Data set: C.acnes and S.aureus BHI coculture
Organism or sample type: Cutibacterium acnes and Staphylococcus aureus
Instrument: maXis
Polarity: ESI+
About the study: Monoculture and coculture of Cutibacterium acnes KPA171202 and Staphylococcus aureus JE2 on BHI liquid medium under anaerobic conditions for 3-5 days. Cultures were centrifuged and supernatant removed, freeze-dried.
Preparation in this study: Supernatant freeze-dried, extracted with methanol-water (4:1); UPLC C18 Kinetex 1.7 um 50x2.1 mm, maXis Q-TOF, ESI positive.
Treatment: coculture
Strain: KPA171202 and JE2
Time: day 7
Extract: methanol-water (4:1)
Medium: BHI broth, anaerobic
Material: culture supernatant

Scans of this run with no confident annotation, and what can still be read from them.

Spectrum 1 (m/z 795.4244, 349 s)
197.1278 ... 9.3 <C10H17N2O2+>
203.1024 ... 9.7
213.0861 ... 7.7 <C9H13N2O4+>
225.1236 ... 9.9
229.1541 ... 5.7 <C11H21N2O3+>
230.1131 ... 100.0
231.1156 ... 8.1
244.1304 ... 6.6
326.1731 ... 4.3 <C20H24NO3+>
329.1831 ... 5.9
354.1655 ... 39.8
355.1682 ... 6.5
411.1907 ... 5.7
439.2540 ... 26.8
440.2575 ... 7.1
459.1858 ... 5.6
467.2485 ... 38.6
468.2526 ... 8.9
566.3168 ... 12.1
567.3207 ... 5.0
Result: Ion C36H59N8O12+, likely [M+H]+ of C36H58N8O12; structure open.
Chance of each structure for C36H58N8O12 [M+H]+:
- 0.08 CCC(C)C(NC(=O)C(CCC(=O)O)NC(=O)C(CC(C)C)NC(=O)C1CCC(=O)N1)C(=O)NC(C(=O)N1CCCC1C(=O)NC(CC(N)=O)C(=O)O)C(C)C (in silico)
- 0.03 CCC(C)C(NC(=O)C1CCC(=O)N1)C(=O)NC(CCC(=O)O)C(=O)NC(C(=O)NC(C(=O)N1CCCC1C(=O)NC(CC(N)=O)C(=O)O)C(C)C)C(C)CC (in silico)
- 0.89 not listed

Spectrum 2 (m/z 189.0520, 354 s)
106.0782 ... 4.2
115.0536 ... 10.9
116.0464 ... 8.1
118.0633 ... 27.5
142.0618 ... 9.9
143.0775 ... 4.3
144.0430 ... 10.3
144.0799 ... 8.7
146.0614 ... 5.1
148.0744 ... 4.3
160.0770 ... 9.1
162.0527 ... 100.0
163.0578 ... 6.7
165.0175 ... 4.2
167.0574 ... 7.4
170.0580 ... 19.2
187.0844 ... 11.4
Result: Unassigned.

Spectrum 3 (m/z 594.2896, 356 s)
215.1402 ... 4.6 <C13H20NaO+>
227.0992 ... 3.7 <C8H16N2NaO4+>
229.1543 ... 7.0
237.0852 ... 4.9 <C11H13N2O4+>
244.1270 ... 3.6
338.1471 ... 20.1
384.1559 ... 9.5 <C23H23NNaO3+>
480.2188 ... 3.8 <C23H31N5NaO5+>
481.2050 ... 88.0
482.2088 ... 26.4
495.2549 ... 4.6 <C25H36N4NaO5+ (loss of C4H5NO2)>
594.2889 ... 100.0 <C29H41N5NaO7+ precursor>
Result: Tentative composition C29H41N5NaO7+.

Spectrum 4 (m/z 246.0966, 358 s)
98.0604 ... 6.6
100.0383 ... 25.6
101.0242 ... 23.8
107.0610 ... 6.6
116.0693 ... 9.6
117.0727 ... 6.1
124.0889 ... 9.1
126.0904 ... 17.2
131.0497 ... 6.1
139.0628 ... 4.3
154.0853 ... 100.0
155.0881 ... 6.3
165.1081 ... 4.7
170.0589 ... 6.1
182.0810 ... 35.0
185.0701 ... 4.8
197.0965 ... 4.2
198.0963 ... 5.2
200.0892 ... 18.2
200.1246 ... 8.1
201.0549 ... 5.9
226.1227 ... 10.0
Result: Losses from the precursor: CH2O2 + H2O to 182.0810, C6H10O4 to 100.0383. Ranked ion formulas (unconfirmed): C10H16NO6+ 0.82. If right, neutral C10H15NO6, [M+H]+. If C10H16NO6+: fragments: 182.0810 C9H12NO3+, 154.0853 C8H12NO2+, 126.0904 C7H12NO+, 116.0693 C5H10NO2+, 100.0383 C4H6NO2+, 98.0604 C5H8NO+.

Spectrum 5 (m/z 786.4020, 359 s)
199.1073 ... 17.9 <C9H15N2O3+>
215.1384 ... 4.2 <C10H19N2O3+>
217.1328 ... 14.0 <C13H17N2O+>
227.1024 ... 38.7
229.1185 ... 7.2 <C11H13N6+>
229.1542 ... 4.6 <C11H21N2O3+>
230.1156 ... 4.7
245.1247 ... 11.8
247.1281 ... 7.4
296.1599 ... 18.6
297.1655 ... 5.2
326.1696 ... 6.0
344.1805 ... 100.0
345.1836 ... 19.8
491.2478 ... 4.9
588.3011 ... 16.9 <C29H42N5O8+>
589.3002 ... 6.4
Result: Ion C38H56N7O11+, likely [M+H]+ of C38H55N7O11; structure open.

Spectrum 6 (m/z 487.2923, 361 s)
102.0553 ... 13.5 <C4H8NO2+>
116.0694 ... 16.3 <C5H10NO2+>
120.0797 ... 36.3 <C8H10N+>
132.0804 ... 30.1 <C9H10N+>
133.0874 ... 10.5
155.0807 ... 10.2 <C7H11N2O2+>
166.0878 ... 10.6
170.0559 ... 11.0 <C6H8N3O3+>
188.1446 ... 75.8
189.1483 ... 10.6
196.1151 ... 10.5
197.1297 ... 13.5
209.0876 ... 15.7 <C5H13N4O5+>
215.1380 ... 100.0 <C10H19N2O3+>
216.1421 ... 13.7
228.1043 ... 12.1
229.1331 ... 46.3 <C14H17N2O+>
230.1450 ... 10.7
241.0834 ... 10.4 <C13H11N3O2+•>
244.0924 ... 10.9 <C9H14N3O5+>
244.1279 ... 12.4 <C10H18N3O4+>
245.1084 ... 15.0
245.1647 ... 35.5 <C15H21N2O+>
246.1690 ... 10.4
257.1225 ... 16.3 <C10H17N4O4+>
258.1371 ... 11.3
265.1547 ... 10.8
273.1621 ... 24.1
279.1306 ... 34.1
280.1248 ... 9.8
295.1529 ... 23.5
341.1107 ... 17.3
346.2156 ... 22.9 <C24H28NO+>
374.2044 ... 45.0 <C20H28N3O4+>
392.2184 ... 55.4 <C23H28N4O2+•>
444.3446 ... 16.5
Result: Tentative composition C26H39N4O5+. A better scan would help confirm this.

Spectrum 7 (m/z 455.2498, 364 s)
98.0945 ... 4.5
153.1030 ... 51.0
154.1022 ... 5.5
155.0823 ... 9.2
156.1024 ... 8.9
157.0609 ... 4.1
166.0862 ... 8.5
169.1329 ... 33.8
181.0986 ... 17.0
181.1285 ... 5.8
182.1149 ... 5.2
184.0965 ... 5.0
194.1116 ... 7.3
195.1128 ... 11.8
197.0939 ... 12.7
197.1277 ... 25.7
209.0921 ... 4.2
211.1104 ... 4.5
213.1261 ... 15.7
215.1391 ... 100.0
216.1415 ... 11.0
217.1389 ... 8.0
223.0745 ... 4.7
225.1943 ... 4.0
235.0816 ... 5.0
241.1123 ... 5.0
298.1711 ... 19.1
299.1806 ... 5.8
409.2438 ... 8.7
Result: Tentative composition C21H35N4O7+.

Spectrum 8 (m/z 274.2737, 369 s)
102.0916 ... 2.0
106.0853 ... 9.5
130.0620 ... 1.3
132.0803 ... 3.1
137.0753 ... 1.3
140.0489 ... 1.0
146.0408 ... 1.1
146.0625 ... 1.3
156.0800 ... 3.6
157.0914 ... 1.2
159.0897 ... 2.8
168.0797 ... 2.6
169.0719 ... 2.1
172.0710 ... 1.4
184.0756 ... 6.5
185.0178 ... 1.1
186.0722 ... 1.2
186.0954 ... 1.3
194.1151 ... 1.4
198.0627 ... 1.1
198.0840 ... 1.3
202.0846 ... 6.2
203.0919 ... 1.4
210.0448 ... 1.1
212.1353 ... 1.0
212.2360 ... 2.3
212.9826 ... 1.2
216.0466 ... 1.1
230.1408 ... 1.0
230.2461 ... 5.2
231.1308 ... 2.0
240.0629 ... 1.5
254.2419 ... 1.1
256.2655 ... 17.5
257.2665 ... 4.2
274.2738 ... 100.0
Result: Small ions: 106.0853 C4H12NO2+, 102.0916 C5H12NO+.
